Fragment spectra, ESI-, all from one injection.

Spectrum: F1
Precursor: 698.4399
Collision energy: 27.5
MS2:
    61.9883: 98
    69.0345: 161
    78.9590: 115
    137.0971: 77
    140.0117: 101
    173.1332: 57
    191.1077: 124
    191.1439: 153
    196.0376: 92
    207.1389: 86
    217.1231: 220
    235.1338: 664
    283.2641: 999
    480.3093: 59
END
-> Tentatively the lipid PE 32:4;O (C37H66NO9P, [M-H]-).

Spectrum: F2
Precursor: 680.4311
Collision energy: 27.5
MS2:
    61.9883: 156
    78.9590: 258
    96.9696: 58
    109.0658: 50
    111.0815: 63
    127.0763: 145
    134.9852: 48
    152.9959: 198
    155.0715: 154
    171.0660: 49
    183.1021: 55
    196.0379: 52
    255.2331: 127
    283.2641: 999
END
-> Formula candidates: C37H63NO8P- 0.27. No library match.

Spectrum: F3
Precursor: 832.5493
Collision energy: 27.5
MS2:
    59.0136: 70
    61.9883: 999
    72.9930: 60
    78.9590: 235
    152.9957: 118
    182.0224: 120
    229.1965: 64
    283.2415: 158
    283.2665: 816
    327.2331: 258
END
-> No confident formula. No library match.

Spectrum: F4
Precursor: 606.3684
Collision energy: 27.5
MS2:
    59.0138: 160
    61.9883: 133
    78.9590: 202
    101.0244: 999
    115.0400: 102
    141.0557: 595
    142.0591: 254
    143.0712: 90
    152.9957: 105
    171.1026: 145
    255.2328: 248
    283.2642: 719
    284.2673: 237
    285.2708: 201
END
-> Best ion formula, uncertain: C30H55NO9P-. The selected precursor is its M+2 isotope peak.

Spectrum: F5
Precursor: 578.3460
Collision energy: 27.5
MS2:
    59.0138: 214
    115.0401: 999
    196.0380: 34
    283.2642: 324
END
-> Tentatively the lipid PE 23:1;O (C28H54NO9P, [M-H]-).

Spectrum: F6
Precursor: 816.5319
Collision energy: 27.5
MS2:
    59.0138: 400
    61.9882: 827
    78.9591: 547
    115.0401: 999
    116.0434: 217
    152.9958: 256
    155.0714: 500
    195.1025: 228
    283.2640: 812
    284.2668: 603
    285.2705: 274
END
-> No confident formula. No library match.

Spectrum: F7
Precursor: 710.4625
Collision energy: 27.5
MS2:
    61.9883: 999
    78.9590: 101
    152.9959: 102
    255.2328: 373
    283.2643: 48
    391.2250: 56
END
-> Formula candidates: C35H69NO11P- 0.54. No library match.

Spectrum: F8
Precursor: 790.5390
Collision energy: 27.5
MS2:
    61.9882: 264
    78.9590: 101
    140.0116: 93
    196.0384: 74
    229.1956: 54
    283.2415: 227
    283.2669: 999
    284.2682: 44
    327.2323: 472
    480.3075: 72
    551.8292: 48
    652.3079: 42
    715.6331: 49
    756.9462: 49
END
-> Ion formula C45H77NO8P-; adduct and structure open.

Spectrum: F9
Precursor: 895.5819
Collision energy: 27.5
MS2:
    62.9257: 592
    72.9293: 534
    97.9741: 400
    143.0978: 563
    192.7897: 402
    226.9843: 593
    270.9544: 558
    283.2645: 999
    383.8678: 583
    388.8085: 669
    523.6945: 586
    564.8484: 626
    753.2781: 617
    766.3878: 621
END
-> Best ion formula, uncertain: C46H87O14S-. This scan alone may not settle the call. Much of the strong signal is not assigned to this ion.

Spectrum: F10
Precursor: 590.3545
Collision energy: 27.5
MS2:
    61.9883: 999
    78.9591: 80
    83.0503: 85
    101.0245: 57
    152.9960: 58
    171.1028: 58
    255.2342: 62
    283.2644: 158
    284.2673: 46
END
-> No confident formula. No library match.

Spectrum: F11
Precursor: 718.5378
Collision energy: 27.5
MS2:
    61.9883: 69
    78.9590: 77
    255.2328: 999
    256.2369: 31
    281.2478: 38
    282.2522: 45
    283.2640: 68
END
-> Likely the lipid PE 34:0 (C39H78NO8P, [M-H]-).

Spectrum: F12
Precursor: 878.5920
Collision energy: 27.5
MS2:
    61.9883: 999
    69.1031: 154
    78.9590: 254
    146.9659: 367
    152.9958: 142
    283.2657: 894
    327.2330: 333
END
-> Best ion formula, uncertain: C49H85NO10P-. Likely class: Glycerophospholipids.

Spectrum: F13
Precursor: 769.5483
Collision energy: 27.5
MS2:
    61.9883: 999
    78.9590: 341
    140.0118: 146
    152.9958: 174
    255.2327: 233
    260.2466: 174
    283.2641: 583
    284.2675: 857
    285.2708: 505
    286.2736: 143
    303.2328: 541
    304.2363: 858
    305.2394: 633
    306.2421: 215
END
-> No confident formula. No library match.

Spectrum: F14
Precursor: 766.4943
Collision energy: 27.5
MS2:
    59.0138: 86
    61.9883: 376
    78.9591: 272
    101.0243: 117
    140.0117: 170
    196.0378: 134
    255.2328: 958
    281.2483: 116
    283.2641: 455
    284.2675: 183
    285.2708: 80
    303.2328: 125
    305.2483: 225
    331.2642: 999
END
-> No confident formula. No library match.

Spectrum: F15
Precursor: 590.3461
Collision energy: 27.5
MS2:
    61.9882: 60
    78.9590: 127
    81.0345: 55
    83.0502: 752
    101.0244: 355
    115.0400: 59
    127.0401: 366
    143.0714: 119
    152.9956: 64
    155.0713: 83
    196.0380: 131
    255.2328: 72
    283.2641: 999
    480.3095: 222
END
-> C29H53NO9P-; most likely C29H54NO9P as [M-H]-. No structure assigned. Likely class: Glycerophospholipids.

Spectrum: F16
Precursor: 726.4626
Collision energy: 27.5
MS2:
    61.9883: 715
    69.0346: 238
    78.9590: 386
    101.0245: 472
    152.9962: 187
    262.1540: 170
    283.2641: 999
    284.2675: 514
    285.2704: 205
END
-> No confident formula. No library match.

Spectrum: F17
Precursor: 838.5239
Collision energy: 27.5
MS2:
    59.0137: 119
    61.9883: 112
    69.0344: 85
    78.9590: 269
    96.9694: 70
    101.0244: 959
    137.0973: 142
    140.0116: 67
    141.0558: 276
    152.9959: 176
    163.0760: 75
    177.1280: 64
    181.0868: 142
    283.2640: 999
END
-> No confident formula. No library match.

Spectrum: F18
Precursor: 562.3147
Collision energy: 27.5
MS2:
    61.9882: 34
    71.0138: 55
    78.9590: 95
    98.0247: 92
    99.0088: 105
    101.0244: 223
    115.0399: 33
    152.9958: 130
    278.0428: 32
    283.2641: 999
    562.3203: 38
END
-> Formula candidates: C27H49NO9P- 0.89. Top candidate: [M-H]- of C27H50NO9P. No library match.

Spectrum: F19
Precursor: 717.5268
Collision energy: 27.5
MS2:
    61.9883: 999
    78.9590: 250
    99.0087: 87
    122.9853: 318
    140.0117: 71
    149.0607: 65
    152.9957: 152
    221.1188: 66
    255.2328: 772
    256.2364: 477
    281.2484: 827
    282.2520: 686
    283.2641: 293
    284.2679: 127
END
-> Ion formula C39H75NO8P-; adduct and structure open. Likely class: Glycerophospholipids. The selected precursor is its M+1 isotope peak.

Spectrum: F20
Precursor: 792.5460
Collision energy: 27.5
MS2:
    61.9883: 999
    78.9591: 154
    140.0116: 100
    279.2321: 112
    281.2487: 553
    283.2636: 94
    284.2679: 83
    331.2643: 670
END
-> Best ion formula, uncertain: C45H77NO8P-. The selected precursor is its M+2 isotope peak.

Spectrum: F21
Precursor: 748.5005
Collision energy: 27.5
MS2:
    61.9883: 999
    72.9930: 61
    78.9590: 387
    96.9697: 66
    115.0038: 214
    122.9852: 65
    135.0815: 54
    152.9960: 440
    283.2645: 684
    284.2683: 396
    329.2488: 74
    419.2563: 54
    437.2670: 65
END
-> Best ion formula, uncertain: C43H72O8P-. Likely class: Glycerophospholipids. The selected precursor is its M+1 isotope peak.

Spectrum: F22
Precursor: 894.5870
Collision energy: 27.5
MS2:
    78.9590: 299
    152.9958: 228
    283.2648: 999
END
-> Best ion formula, uncertain: C49H85NO11P-.

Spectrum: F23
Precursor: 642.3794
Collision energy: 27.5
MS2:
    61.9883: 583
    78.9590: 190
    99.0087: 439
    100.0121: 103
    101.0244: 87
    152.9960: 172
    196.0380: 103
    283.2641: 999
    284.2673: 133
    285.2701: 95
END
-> Formula candidates: C33H57NO9P- 0.18. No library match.

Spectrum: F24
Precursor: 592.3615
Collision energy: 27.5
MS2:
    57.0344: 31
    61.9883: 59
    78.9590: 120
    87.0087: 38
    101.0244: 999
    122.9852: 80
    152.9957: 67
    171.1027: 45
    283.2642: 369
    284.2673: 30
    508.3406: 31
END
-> Formula candidates: C29H55NO9P- 0.85. Top candidate: [M-H]- of C29H56NO9P. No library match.

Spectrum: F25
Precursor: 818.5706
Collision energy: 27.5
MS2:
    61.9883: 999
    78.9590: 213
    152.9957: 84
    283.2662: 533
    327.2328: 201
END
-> Best ion formula, uncertain: C47H81NO8P-. Likely class: Glycerophospholipids.

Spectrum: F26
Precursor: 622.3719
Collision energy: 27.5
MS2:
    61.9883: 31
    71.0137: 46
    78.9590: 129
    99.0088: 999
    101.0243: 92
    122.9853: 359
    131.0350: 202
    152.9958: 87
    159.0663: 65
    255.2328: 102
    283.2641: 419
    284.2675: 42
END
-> Tentatively the lipid PC 22:1;O2 (C30H58NO10P, [M-H]-).

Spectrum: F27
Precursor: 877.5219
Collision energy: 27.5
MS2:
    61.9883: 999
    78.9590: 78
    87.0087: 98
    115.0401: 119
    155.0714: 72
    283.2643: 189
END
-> No confident formula. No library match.

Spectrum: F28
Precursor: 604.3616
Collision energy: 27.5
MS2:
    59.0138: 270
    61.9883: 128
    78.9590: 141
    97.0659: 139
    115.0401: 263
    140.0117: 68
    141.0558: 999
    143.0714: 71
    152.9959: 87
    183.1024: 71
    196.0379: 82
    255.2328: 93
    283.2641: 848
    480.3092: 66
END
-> Best ion formula, uncertain: C30H55NO9P-. Likely class: Glycerophospholipids.

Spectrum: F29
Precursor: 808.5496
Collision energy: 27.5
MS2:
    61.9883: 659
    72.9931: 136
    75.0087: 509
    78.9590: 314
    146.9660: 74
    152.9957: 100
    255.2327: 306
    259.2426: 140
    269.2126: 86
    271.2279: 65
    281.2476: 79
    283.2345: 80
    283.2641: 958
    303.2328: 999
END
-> Best ion formula, uncertain: C45H79NO9P-.
